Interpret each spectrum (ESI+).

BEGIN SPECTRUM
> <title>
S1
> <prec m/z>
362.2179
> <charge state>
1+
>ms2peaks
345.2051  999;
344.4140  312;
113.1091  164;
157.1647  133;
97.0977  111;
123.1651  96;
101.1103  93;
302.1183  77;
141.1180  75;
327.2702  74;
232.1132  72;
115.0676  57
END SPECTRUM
The ion is C17H32NO7+. A better scan would help confirm this. Some main peaks are unassigned, so the spectrum may be mixed. Elutes at 328 s.

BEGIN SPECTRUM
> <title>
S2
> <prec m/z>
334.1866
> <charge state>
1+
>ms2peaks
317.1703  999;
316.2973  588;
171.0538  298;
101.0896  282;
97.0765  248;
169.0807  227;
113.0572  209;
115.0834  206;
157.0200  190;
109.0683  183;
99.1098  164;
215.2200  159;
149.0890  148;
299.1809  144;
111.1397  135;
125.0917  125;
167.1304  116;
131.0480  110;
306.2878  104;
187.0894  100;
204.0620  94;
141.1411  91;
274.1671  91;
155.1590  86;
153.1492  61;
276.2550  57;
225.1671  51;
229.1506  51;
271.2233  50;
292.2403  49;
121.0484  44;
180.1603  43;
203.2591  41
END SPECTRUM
The ion is C15H28NO7+. A better scan would help confirm this. Some main peaks are unassigned, so the spectrum may be mixed. Elutes at 327 s.

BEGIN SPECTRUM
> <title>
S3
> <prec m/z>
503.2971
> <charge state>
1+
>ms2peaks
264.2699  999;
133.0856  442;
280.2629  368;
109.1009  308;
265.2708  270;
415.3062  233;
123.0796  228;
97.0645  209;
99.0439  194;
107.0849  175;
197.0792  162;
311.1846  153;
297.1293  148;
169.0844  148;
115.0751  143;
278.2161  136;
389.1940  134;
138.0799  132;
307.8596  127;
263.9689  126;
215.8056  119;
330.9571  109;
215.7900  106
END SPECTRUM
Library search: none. No confident formula. Small ions: 109.1009 C8H13+, 107.0849 C8H11+, 99.0439 C5H7O2+. Elutes at 324 s.

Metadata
Mass spectrometer: LTQ Velos ETD
Method: LC-MS/MS lipidomics positive mode
Run type: blank
Project: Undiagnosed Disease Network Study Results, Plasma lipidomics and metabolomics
